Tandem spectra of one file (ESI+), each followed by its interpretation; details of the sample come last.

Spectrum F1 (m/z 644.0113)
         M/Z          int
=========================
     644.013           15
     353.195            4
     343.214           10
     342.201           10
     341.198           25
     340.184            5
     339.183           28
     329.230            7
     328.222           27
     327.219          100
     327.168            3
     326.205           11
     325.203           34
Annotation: Reads as inorganic or metal-containing ion. This scan alone may not settle the call. Observed at 0.0 min.

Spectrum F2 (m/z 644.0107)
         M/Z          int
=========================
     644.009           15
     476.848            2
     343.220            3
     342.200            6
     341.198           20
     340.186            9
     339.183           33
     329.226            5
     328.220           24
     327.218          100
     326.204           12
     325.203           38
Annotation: Reads as inorganic or metal-containing ion. This scan alone may not settle the call. Observed at 0.1 min.

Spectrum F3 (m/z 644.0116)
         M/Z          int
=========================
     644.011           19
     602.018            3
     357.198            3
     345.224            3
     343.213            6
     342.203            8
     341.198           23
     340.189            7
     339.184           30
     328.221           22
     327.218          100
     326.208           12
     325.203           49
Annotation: Reads as inorganic or metal-containing ion. This scan alone may not settle the call. Observed at 0.1 min.

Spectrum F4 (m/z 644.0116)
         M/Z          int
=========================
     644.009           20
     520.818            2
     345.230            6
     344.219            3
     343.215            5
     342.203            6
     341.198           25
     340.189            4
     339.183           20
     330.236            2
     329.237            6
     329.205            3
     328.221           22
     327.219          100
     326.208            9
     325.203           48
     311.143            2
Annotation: Reads as inorganic or metal-containing ion. This scan alone may not settle the call. Observed at 0.1 min.

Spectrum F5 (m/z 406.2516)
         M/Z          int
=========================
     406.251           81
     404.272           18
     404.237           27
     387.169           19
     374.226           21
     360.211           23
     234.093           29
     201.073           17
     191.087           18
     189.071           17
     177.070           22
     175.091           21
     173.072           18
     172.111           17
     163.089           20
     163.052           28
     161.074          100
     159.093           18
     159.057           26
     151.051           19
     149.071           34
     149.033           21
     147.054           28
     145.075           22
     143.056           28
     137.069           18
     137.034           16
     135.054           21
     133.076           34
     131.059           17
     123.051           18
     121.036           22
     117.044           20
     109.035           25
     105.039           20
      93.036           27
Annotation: Neutral losses: CH4O to 374.226. Observed at 0.4 min.

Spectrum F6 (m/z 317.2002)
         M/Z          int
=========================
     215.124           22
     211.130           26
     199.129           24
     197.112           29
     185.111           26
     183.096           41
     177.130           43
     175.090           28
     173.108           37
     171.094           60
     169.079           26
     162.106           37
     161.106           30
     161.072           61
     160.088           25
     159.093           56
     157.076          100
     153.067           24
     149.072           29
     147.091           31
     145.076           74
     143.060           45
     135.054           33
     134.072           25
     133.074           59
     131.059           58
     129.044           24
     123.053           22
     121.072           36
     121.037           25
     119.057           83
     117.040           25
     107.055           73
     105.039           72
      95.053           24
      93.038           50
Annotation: By mass alone: 129.044 C8H5N2+. Observed at 0.5 min.

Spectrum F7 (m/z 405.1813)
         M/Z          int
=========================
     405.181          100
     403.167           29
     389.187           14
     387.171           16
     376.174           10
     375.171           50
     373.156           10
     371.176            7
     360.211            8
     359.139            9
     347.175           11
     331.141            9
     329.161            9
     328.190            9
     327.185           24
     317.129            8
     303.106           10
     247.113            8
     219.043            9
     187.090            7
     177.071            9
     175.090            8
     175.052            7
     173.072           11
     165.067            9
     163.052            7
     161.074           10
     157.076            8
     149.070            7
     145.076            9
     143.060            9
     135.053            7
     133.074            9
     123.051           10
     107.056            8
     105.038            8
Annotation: Ion formula probably C24H25N2O4+. Observed at 0.6 min.

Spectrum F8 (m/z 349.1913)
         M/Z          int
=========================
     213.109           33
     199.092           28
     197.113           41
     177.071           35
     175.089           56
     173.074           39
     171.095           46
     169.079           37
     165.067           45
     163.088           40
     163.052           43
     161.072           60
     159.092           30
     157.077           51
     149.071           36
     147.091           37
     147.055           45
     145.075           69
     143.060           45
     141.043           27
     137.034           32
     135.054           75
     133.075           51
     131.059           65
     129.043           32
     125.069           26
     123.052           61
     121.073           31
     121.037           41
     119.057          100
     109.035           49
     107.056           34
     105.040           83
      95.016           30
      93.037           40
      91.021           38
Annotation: Unassigned. Observed at 0.6 min.

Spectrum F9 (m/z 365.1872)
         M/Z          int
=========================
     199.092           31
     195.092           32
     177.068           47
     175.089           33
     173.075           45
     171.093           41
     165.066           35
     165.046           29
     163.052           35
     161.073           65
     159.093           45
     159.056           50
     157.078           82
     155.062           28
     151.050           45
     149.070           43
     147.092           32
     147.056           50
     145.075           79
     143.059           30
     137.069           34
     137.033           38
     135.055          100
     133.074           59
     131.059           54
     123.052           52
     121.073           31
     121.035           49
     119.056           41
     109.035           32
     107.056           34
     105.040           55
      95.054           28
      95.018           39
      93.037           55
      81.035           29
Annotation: Not annotated. Observed at 0.6 min.

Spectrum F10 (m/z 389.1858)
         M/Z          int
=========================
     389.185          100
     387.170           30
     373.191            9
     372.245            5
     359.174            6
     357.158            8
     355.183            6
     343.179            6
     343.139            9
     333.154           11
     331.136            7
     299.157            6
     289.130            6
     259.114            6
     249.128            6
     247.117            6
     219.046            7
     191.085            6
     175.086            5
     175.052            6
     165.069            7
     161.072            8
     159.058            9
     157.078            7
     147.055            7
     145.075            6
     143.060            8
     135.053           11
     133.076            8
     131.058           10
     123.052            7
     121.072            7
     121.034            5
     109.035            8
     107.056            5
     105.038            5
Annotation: Ion formula probably C24H25N2O3+. Possibly formed in the source. Observed at 0.6 min.

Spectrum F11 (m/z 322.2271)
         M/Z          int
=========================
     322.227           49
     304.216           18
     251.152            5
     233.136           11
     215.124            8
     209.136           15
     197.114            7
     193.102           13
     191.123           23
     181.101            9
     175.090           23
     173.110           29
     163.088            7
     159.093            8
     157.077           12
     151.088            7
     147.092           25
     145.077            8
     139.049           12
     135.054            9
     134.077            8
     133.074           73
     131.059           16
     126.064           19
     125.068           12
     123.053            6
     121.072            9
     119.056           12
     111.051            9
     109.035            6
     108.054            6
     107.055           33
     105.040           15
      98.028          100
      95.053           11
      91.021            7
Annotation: Neutral losses: H2O to 304.216. Observed at 0.6 min.

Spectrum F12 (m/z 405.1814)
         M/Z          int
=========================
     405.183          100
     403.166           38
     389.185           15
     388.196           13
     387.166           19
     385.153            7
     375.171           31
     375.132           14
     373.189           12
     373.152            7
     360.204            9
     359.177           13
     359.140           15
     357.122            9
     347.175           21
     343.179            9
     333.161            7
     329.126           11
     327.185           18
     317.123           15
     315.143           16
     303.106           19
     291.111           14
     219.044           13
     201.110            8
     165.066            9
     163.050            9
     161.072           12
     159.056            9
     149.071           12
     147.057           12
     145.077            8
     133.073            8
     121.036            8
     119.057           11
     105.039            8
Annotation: Ion formula probably C24H25N2O4+. This scan alone may not settle the call. Observed at 0.6 min.

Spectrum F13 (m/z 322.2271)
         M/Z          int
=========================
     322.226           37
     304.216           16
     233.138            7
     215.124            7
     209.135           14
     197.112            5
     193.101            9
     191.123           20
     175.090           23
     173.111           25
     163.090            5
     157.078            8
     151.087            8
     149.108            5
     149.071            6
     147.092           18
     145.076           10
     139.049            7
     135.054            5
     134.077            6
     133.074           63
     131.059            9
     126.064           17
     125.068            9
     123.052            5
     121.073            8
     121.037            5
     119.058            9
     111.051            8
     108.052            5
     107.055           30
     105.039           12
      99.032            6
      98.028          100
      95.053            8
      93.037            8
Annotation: Neutral losses: H2O to 304.216. Observed at 0.6 min.

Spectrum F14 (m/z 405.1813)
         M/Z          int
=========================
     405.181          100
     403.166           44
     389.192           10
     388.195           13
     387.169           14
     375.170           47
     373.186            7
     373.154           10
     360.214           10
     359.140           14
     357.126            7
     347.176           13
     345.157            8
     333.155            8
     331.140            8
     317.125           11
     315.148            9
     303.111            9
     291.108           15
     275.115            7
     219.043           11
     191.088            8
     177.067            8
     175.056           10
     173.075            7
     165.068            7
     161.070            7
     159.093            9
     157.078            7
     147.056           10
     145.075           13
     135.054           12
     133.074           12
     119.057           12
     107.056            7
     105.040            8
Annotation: Ion formula probably C24H25N2O4+. Observed at 0.6 min.

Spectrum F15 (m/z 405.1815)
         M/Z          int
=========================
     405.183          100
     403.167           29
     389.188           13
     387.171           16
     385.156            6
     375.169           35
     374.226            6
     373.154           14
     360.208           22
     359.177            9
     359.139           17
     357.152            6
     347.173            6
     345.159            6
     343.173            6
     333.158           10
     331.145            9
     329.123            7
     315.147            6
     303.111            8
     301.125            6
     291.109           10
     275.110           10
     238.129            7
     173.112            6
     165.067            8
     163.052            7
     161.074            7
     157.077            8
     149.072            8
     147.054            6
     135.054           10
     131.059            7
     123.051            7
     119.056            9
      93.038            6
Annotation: Ion formula probably C24H25N2O4+. Observed at 0.7 min.

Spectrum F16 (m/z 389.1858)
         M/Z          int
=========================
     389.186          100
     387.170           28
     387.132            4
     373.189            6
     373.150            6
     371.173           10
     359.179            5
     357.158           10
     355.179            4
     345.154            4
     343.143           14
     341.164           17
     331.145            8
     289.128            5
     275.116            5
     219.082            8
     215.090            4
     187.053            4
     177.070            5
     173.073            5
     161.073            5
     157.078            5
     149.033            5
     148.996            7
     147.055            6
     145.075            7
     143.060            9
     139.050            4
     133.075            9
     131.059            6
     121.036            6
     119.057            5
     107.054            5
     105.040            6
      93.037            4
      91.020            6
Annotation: Ion formula probably C24H25N2O3+. Possibly formed in the source. Observed at 0.7 min.

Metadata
Sample origin: Sarcophyton glaucum
Instrument: maXis
Study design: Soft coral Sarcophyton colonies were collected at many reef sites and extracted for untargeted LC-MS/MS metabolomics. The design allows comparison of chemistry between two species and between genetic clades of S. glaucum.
Preparation in this study: Dried coral extracted with dichloromethane-methanol (1:1); internal standard added; reverse-phase C18 LC, ESI positive, maXis QTOF.
Run details: latitude and longitude as deposited: 7.27 N, 134.53 E; method: C18 reverse phase, ESI positive, maXis; extract: dichloromethane-methanol (1:1); material: soft coral tissue, dried; genotype: clade D
Project: Sarcophyton coral samples from Palau
Keywords: coral
